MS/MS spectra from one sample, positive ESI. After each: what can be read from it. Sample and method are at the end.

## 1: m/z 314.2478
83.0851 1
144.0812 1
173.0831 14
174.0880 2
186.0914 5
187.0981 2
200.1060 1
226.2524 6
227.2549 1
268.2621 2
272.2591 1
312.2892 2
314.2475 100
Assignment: Tentatively 3-methyl-2-undecyl-1H-quinolin-4-one, CCCCCCCCCCCc1[nH]c2ccccc2c(=O)c1C or a related isomer (C21H31NO, [M+H]+). Class: Quinolines and derivatives. Estimated probability 0.56. RT 13.4 min.
Peaks: 83.0851 C6H11+; 144.0812 C10H10N+ loss of C11H22O; 173.0831 C11H11NO+•; 186.0914 C12H12NO+ loss of C9H20; 187.0981 C12H13NO+•; 200.1060 C13H14NO+ loss of C8H18; 314.2475 C21H32NO+ precursor
Possible structures for C21H31NO [M+H]+ (probability): 0.56 3-methyl-2-undecyl-1H-quinolin-4-one, CCCCCCCCCCCc1[nH]c2ccccc2c(=O)c1C; 0.12 1-methyl-2-undecylquinolin-4-one, CCCCCCCCCCCc1cc(=O)c2ccccc2n1C; 0.32 something else

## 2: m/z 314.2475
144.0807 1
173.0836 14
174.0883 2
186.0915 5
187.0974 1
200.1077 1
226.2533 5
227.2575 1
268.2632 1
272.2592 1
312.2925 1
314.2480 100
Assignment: Tentatively 3-methyl-2-undecyl-1H-quinolin-4-one, CCCCCCCCCCCc1[nH]c2ccccc2c(=O)c1C or a related isomer (C21H31NO, [M+H]+). Class: Quinolines and derivatives. Estimated probability 0.57. RT 13.5 min.
Peaks: 144.0807 C10H10N+ loss of C11H22O; 173.0836 C11H11NO+•; 186.0915 C12H12NO+ loss of C9H20; 200.1077 C13H14NO+ loss of C8H18; 314.2480 C21H32NO+ precursor
Possible structures for C21H31NO [M+H]+ (probability): 0.57 3-methyl-2-undecyl-1H-quinolin-4-one, CCCCCCCCCCCc1[nH]c2ccccc2c(=O)c1C; 0.12 1-methyl-2-undecylquinolin-4-one, CCCCCCCCCCCc1cc(=O)c2ccccc2n1C; 0.31 something else

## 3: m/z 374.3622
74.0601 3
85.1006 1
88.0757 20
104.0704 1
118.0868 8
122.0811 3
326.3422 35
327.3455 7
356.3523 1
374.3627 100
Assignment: Tentatively N,N-bis(2-hydroxyethyl)octadecan-1-amine oxide, CCCCCCCCCCCCCCCCCC[N+]([O-])(CCO)CCO or a related isomer (C22H47NO3, [M+H]+). Class: Organonitrogen compounds. Estimated probability 0.57. RT 13.5 min.
Peaks: 74.0601 C3H8NO+; 88.0757 C4H10NO+; 118.0868 C5H12NO2+; 122.0811 C4H12NO3+; 326.3422 C21H44NO+ loss of CH4O2; 356.3523 C22H46NO2+ loss of H2O; 374.3627 C22H48NO3+ precursor
Possible structures for C22H47NO3 [M+H]+ (probability): 0.57 N,N-bis(2-hydroxyethyl)octadecan-1-amine oxide, CCCCCCCCCCCCCCCCCC[N+]([O-])(CCO)CCO; 0.43 something else

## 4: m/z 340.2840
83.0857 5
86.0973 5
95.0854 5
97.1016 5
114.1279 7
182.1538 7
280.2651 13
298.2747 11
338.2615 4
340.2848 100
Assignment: C20H38NO3+; most likely C20H37NO3 as [M+H]+. No structure assigned. Estimated probability 0.70. RT 13.5 min.
Peaks: 83.0857 C6H11+; 86.0973 C5H12N+; 95.0854 C7H11+; 97.1016 C7H13+; 114.1279 C7H16N+; 182.1538 C11H20NO+ loss of C9H18O2; 298.2747 C18H36NO2+ loss of C2H2O; 340.2848 C20H38NO3+ precursor
Possible structures for C20H37NO3 [M+H]+ (probability): 0.30 Rociverine, CCN(CC)CC(C)OC(=O)C1CCCCC1(O)C1CCCCC1; 0.07 CC(=O)CCCCCCCCCCC1CCC(OC(C)=O)C(C)N1; 0.04 [(Z,2S,3R)-2-acetamidohexadec-9-en-3-yl] acetate, CCCCCCC=CCCCCCC(OC(C)=O)C(C)NC(C)=O; 0.59 something else

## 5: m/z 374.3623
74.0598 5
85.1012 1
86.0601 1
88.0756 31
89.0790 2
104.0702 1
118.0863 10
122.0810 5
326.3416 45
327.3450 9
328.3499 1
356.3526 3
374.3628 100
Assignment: Tentatively N,N-bis(2-hydroxyethyl)octadecan-1-amine oxide, CCCCCCCCCCCCCCCCCC[N+]([O-])(CCO)CCO or a related isomer (C22H47NO3, [M+H]+). Class: Organonitrogen compounds. Estimated probability 0.58. RT 13.5 min.
Peaks: 74.0598 C3H8NO+; 88.0756 C4H10NO+; 118.0863 C5H12NO2+; 122.0810 C4H12NO3+; 326.3416 C21H44NO+ loss of CH4O2; 356.3526 C22H46NO2+ loss of H2O; 374.3628 C22H48NO3+ precursor
Possible structures for C22H47NO3 [M+H]+ (probability): 0.58 N,N-bis(2-hydroxyethyl)octadecan-1-amine oxide, CCCCCCCCCCCCCCCCCC[N+]([O-])(CCO)CCO; 0.42 something else

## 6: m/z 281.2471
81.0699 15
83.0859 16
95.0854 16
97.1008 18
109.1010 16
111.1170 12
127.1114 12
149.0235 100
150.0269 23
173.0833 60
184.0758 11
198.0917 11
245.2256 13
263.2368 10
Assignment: Tentative composition C18H33O2+. This ion alone may not settle the call. Some main peaks are unassigned, so the spectrum may be mixed. RT 13.5 min.

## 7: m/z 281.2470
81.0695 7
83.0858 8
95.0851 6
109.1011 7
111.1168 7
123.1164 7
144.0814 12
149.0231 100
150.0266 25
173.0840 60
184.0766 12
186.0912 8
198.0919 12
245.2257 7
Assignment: Small ions: 123.1164 C9H15+, 111.1168 C8H15+, 109.1011 C8H13+, 95.0851 C7H11+, 83.0858 C6H11+, 81.0695 C6H9+. RT 13.5 min.

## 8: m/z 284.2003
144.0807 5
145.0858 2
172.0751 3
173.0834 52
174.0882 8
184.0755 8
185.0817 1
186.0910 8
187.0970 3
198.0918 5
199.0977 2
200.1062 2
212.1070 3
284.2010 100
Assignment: Tentatively 3-methyl-2-[(E)-non-2-enyl]-1H-quinolin-4-one, CCCCCCC=CCc1[nH]c2ccccc2c(=O)c1C (C19H25NO, [M+H]+). Class: Quinolines and derivatives. Estimated probability 0.62. RT 13.6 min.
Peaks: 144.0807 C10H10N+ loss of C9H16O; 172.0751 C11H10NO+ loss of C8H16; 173.0834 C11H11NO+•; 184.0755 C12H10NO+ loss of C7H16; 186.0910 C12H12NO+ loss of C7H14; 198.0918 C13H12NO+ loss of C6H14; 200.1062 C13H14NO+ loss of C6H12; 212.1070 C14H14NO+ loss of C5H12; 284.2010 C19H26NO+ precursor
Possible structures for C19H25NO [M+H]+ (probability): 0.62 3-methyl-2-[(E)-non-2-enyl]-1H-quinolin-4-one, CCCCCCC=CCc1[nH]c2ccccc2c(=O)c1C; 0.06 2-methyl-3-[(Z)-non-2-enyl]-1H-quinolin-4-one, CCCCCCC=CCc1c(C)[nH]c2ccccc2c1=O; 0.32 something else

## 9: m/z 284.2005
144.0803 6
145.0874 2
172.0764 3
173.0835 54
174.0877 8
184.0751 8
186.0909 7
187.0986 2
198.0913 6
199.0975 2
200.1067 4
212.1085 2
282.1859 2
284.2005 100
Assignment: Tentatively 3-methyl-2-[(E)-non-2-enyl]-1H-quinolin-4-one, CCCCCCC=CCc1[nH]c2ccccc2c(=O)c1C (C19H25NO, [M+H]+). Class: Quinolines and derivatives. Estimated probability 0.62. RT 13.6 min.
Peaks: 144.0803 C10H10N+ loss of C9H16O; 172.0764 C11H10NO+ loss of C8H16; 173.0835 C11H11NO+•; 184.0751 C12H10NO+ loss of C7H16; 186.0909 C12H12NO+ loss of C7H14; 198.0913 C13H12NO+ loss of C6H14; 200.1067 C13H14NO+ loss of C6H12; 284.2005 C19H26NO+ precursor
Possible structures for C19H25NO [M+H]+ (probability): 0.62 3-methyl-2-[(E)-non-2-enyl]-1H-quinolin-4-one, CCCCCCC=CCc1[nH]c2ccccc2c(=O)c1C; 0.06 2-methyl-3-[(Z)-non-2-enyl]-1H-quinolin-4-one, CCCCCCC=CCc1c(C)[nH]c2ccccc2c1=O; 0.32 something else

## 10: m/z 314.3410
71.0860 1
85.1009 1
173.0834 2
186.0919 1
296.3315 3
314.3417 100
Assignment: C20H44NO+; most likely C20H43NO as [M+H]+. No structure assigned. Estimated probability 0.87. RT 13.7 min.
Peaks: 71.0860 C5H11+; 85.1009 C6H13+; 296.3315 C20H42N+ loss of H2O; 314.3417 C20H44NO+ precursor

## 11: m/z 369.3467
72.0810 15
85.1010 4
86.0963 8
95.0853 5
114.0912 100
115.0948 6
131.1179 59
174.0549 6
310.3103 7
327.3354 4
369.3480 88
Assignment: Tentatively CCCCCCCCCCCCCCCC(=O)NCCCCNC(C)=O or a related isomer (C22H44N2O2, [M+H]+). This structure is predicted, not taken from a compound database. Class: Carboximidic acids and derivatives. Estimated probability 0.78. RT 13.7 min.
Peaks: 72.0810 C4H10N+; 86.0963 C5H12N+; 95.0853 C7H11+; 114.0912 C6H12NO+; 131.1179 C6H15N2O+; 310.3103 C20H40NO+ loss of C2H5NO; 327.3354 C20H43N2O+ loss of C2H2O; 369.3480 C22H45N2O2+ precursor
Possible structures for C22H44N2O2 [M+H]+ (probability): 0.78 CCCCCCCCCCCCCCCC(=O)NCCCCNC(C)=O (in silico); 0.22 something else

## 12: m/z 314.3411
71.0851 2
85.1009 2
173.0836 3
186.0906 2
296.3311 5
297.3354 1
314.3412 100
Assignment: C20H44NO+; most likely C20H43NO as [M+H]+. No structure assigned. Estimated probability 0.87. RT 13.7 min.
Peaks: 71.0851 C5H11+; 85.1009 C6H13+; 296.3311 C20H42N+ loss of H2O; 314.3412 C20H44NO+ precursor

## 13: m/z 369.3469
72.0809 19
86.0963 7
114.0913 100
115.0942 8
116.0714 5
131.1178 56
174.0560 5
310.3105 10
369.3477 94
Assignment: Tentatively CCCCCCCCCCCCCCCC(=O)NCCCCNC(C)=O or a related isomer (C22H44N2O2, [M+H]+). This structure is predicted, not taken from a compound database. Class: Carboximidic acids and derivatives. Estimated probability 0.78. RT 13.7 min.
Peaks: 72.0809 C4H10N+; 86.0963 C5H12N+; 114.0913 C6H12NO+; 116.0714 C5H10NO2+; 131.1178 C6H15N2O+; 310.3105 C20H40NO+ loss of C2H5NO; 369.3477 C22H45N2O2+ precursor
Possible structures for C22H44N2O2 [M+H]+ (probability): 0.78 CCCCCCCCCCCCCCCC(=O)NCCCCNC(C)=O (in silico); 0.22 something else

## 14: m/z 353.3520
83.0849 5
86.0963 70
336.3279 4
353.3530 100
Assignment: C22H45N2O+; most likely C22H44N2O as [M+H]+. No structure assigned. Estimated probability 0.81. RT 13.8 min.
Peaks: 83.0849 C6H11+; 86.0963 C5H12N+; 353.3530 C22H45N2O+ precursor

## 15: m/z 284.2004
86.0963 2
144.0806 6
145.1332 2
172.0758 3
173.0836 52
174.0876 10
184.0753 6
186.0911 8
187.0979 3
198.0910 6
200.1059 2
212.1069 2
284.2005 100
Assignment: Tentatively 3-methyl-2-[(E)-non-2-enyl]-1H-quinolin-4-one, CCCCCCC=CCc1[nH]c2ccccc2c(=O)c1C (C19H25NO, [M+H]+). Class: Quinolines and derivatives. Estimated probability 0.62. RT 13.9 min.
Peaks: 144.0806 C10H10N+ loss of C9H16O; 172.0758 C11H10NO+ loss of C8H16; 173.0836 C11H11NO+•; 184.0753 C12H10NO+ loss of C7H16; 186.0911 C12H12NO+ loss of C7H14; 198.0910 C13H12NO+ loss of C6H14; 284.2005 C19H26NO+ precursor
Possible structures for C19H25NO [M+H]+ (probability): 0.62 3-methyl-2-[(E)-non-2-enyl]-1H-quinolin-4-one, CCCCCCC=CCc1[nH]c2ccccc2c(=O)c1C; 0.06 2-methyl-3-[(Z)-non-2-enyl]-1H-quinolin-4-one, CCCCCCC=CCc1c(C)[nH]c2ccccc2c1=O; 0.32 something else

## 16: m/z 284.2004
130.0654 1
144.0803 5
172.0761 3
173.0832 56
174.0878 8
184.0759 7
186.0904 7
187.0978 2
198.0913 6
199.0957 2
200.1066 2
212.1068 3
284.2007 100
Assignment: Tentatively 3-methyl-2-[(E)-non-2-enyl]-1H-quinolin-4-one, CCCCCCC=CCc1[nH]c2ccccc2c(=O)c1C (C19H25NO, [M+H]+). Class: Quinolines and derivatives. Estimated probability 0.62. RT 13.9 min.
Peaks: 144.0803 C10H10N+ loss of C9H16O; 172.0761 C11H10NO+ loss of C8H16; 173.0832 C11H11NO+•; 184.0759 C12H10NO+ loss of C7H16; 186.0904 C12H12NO+ loss of C7H14; 198.0913 C13H12NO+ loss of C6H14; 200.1066 C13H14NO+ loss of C6H12; 212.1068 C14H14NO+ loss of C5H12; 284.2007 C19H26NO+ precursor
Possible structures for C19H25NO [M+H]+ (probability): 0.62 3-methyl-2-[(E)-non-2-enyl]-1H-quinolin-4-one, CCCCCCC=CCc1[nH]c2ccccc2c(=O)c1C; 0.06 2-methyl-3-[(Z)-non-2-enyl]-1H-quinolin-4-one, CCCCCCC=CCc1c(C)[nH]c2ccccc2c1=O; 0.32 something else

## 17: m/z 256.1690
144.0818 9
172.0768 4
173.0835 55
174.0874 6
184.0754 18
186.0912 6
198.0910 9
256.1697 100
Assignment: Formula candidates: C17H22NO+ 0.92. If right, neutral C17H21NO, [M+H]+. Assuming C17H22NO+: peaks explained: 198.0910 C13H12NO+, 186.0912 C12H12NO+, 184.0754 C12H10NO+. RT 13.9 min.

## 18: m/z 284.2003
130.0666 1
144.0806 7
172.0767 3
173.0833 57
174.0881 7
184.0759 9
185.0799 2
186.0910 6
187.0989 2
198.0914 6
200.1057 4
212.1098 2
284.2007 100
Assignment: Tentatively 3-methyl-2-[(E)-non-2-enyl]-1H-quinolin-4-one, CCCCCCC=CCc1[nH]c2ccccc2c(=O)c1C (C19H25NO, [M+H]+). Class: Quinolines and derivatives. Estimated probability 0.62. RT 13.9 min.
Peaks: 144.0806 C10H10N+ loss of C9H16O; 173.0833 C11H11NO+•; 184.0759 C12H10NO+ loss of C7H16; 186.0910 C12H12NO+ loss of C7H14; 198.0914 C13H12NO+ loss of C6H14; 284.2007 C19H26NO+ precursor
Possible structures for C19H25NO [M+H]+ (probability): 0.62 3-methyl-2-[(E)-non-2-enyl]-1H-quinolin-4-one, CCCCCCC=CCc1[nH]c2ccccc2c(=O)c1C; 0.06 2-methyl-3-[(Z)-non-2-enyl]-1H-quinolin-4-one, CCCCCCC=CCc1c(C)[nH]c2ccccc2c1=O; 0.32 something else

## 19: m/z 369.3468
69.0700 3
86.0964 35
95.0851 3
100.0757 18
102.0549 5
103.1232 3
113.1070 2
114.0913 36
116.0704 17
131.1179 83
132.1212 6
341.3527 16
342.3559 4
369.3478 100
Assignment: C22H45N2O2+; most likely C22H44N2O2 as [M+H]+. No structure assigned. Class: Carboxylic acids and derivatives. Estimated probability 0.89. RT 13.9 min.
Peaks: 86.0964 C5H12N+; 100.0757 C5H10NO+; 102.0549 C4H8NO2+; 114.0913 C6H12NO+; 116.0704 C5H10NO2+; 131.1179 C6H15N2O+; 341.3527 C21H45N2O+ loss of CO; 369.3478 C22H45N2O2+ precursor
Possible structures for C22H44N2O2 [M+H]+ (probability): 0.08 N-[(2S)-1-amino-4-methyl-1-oxopentan-2-yl]hexadecanamide, CCCCCCCCCCCCCCCC(=O)NC(CC(C)C)C(N)=O; 0.07 CCCCCCCCCCCCCCCC(=O)NCCCCCNC=O (in silico); 0.85 something else

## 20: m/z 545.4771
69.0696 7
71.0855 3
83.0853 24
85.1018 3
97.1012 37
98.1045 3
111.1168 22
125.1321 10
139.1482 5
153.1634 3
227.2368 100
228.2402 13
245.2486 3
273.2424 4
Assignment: Tentative composition C32H65O6+. This ion alone may not settle the call. Estimated probability 0.78. RT 13.9 min.
Peaks: 69.0696 C5H9+; 83.0853 C6H11+; 97.1012 C7H13+; 111.1168 C8H15+; 125.1321 C9H17+; 139.1482 C10H19+; 227.2368 C15H31O+

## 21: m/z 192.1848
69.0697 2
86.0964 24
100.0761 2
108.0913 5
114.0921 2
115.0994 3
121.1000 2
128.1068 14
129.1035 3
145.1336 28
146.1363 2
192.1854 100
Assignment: No annotation. RT 14.0 min.

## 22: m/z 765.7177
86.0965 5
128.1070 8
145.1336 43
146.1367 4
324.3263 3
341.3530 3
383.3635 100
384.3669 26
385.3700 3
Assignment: C46H93N4O4+; most likely C23H46N2O2 as [2M+H]+. No structure assigned. This ion alone may not settle the call. Estimated probability 0.80. RT 14.0 min.
Peaks: 86.0965 C5H12N+; 128.1070 C7H14NO+; 145.1336 C7H17N2O+; 383.3635 C23H47N2O2+

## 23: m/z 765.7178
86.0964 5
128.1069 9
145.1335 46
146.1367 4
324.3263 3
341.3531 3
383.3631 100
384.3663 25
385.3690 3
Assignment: C46H93N4O4+; most likely C23H46N2O2 as [2M+H]+. No structure assigned. This ion alone may not settle the call. Estimated probability 0.79. RT 14.1 min.
Peaks: 86.0964 C5H12N+; 128.1069 C7H14NO+; 145.1335 C7H17N2O+; 383.3631 C23H47N2O2+

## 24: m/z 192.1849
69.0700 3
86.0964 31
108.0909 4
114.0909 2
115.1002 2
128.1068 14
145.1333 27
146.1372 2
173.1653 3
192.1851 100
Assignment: Not annotated. RT 14.1 min.

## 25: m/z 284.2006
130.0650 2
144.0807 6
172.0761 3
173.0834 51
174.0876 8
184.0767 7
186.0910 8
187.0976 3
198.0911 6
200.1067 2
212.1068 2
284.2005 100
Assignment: Tentatively 3-methyl-2-[(E)-non-2-enyl]-1H-quinolin-4-one, CCCCCCC=CCc1[nH]c2ccccc2c(=O)c1C (C19H25NO, [M+H]+). Class: Quinolines and derivatives. Estimated probability 0.62. RT 14.1 min.
Peaks: 144.0807 C10H10N+ loss of C9H16O; 172.0761 C11H10NO+ loss of C8H16; 173.0834 C11H11NO+•; 186.0910 C12H12NO+ loss of C7H14; 198.0911 C13H12NO+ loss of C6H14; 284.2005 C19H26NO+ precursor
Possible structures for C19H25NO [M+H]+ (probability): 0.62 3-methyl-2-[(E)-non-2-enyl]-1H-quinolin-4-one, CCCCCCC=CCc1[nH]c2ccccc2c(=O)c1C; 0.06 2-methyl-3-[(Z)-non-2-enyl]-1H-quinolin-4-one, CCCCCCC=CCc1c(C)[nH]c2ccccc2c1=O; 0.32 something else

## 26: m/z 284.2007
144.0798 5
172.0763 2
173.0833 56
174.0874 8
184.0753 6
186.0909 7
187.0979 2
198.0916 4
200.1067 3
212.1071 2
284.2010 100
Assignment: Tentatively 3-methyl-2-[(E)-non-2-enyl]-1H-quinolin-4-one, CCCCCCC=CCc1[nH]c2ccccc2c(=O)c1C (C19H25NO, [M+H]+). Class: Quinolines and derivatives. Estimated probability 0.62. RT 14.1 min.
Peaks: 144.0798 C10H10N+ loss of C9H16O; 172.0763 C11H10NO+ loss of C8H16; 173.0833 C11H11NO+•; 184.0753 C12H10NO+ loss of C7H16; 186.0909 C12H12NO+ loss of C7H14; 198.0916 C13H12NO+ loss of C6H14; 200.1067 C13H14NO+ loss of C6H12; 284.2010 C19H26NO+ precursor
Possible structures for C19H25NO [M+H]+ (probability): 0.62 3-methyl-2-[(E)-non-2-enyl]-1H-quinolin-4-one, CCCCCCC=CCc1[nH]c2ccccc2c(=O)c1C; 0.06 2-methyl-3-[(Z)-non-2-enyl]-1H-quinolin-4-one, CCCCCCC=CCc1c(C)[nH]c2ccccc2c1=O; 0.32 something else

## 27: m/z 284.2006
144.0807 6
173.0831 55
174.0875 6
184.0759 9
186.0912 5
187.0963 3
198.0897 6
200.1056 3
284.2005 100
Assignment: Tentatively 3-methyl-2-[(E)-non-2-enyl]-1H-quinolin-4-one, CCCCCCC=CCc1[nH]c2ccccc2c(=O)c1C (C19H25NO, [M+H]+). Class: Quinolines and derivatives. Estimated probability 0.62. RT 14.2 min.
Peaks: 144.0807 C10H10N+ loss of C9H16O; 173.0831 C11H11NO+•; 184.0759 C12H10NO+ loss of C7H16; 186.0912 C12H12NO+ loss of C7H14; 284.2005 C19H26NO+ precursor
Possible structures for C19H25NO [M+H]+ (probability): 0.62 3-methyl-2-[(E)-non-2-enyl]-1H-quinolin-4-one, CCCCCCC=CCc1[nH]c2ccccc2c(=O)c1C; 0.06 2-methyl-3-[(Z)-non-2-enyl]-1H-quinolin-4-one, CCCCCCC=CCc1c(C)[nH]c2ccccc2c1=O; 0.32 something else

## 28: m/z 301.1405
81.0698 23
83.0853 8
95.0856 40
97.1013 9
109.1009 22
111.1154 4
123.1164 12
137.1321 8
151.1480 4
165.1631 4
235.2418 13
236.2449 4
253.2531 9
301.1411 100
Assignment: Tentative composition C16H22NaO4+. Estimated probability 0.55. RT 14.3 min.
Peaks: 81.0698 C6H9+; 83.0853 C6H11+; 95.0856 C7H11+; 97.1013 C7H13+; 109.1009 C8H13+ loss of C8H9NaO4; 123.1164 C9H15+ loss of C7H7NaO4; 137.1321 C10H17+ loss of C6H5NaO4; 151.1480 C11H19+ loss of C5H3NaO4; 165.1631 C12H21+ loss of C4HNaO4; 301.1411 C16H22NaO4+ precursor

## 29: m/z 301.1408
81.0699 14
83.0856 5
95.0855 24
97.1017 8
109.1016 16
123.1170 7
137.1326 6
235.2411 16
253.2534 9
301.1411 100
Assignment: Tentative composition C16H22NaO4+. Estimated probability 0.55. RT 14.3 min.
Peaks: 81.0699 C6H9+; 83.0856 C6H11+; 95.0855 C7H11+; 97.1017 C7H13+; 109.1016 C8H13+ loss of C8H9NaO4; 123.1170 C9H15+ loss of C7H7NaO4; 137.1326 C10H17+ loss of C6H5NaO4; 301.1411 C16H22NaO4+ precursor

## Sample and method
Sample origin: Burkholderia
Acquired on: impact
Extract: ethyl acetate
Medium: LB
Time: 48 h
Data set: Burkholderia trimethoprim LB
